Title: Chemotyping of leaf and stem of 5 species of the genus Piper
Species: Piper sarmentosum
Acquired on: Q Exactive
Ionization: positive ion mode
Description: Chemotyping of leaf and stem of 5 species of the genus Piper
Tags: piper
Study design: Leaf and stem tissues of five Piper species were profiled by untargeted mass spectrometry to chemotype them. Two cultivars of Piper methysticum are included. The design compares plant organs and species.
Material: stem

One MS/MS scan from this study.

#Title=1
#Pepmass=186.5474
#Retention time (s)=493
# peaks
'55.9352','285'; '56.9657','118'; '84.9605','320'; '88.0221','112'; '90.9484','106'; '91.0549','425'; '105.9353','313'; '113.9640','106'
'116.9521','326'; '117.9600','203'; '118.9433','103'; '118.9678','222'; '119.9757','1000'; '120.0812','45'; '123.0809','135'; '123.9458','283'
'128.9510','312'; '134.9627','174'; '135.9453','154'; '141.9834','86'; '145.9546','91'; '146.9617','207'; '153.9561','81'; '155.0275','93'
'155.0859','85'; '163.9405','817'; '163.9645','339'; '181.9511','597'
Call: Likely inorganic or metal-containing ion. Confidence 0.65.
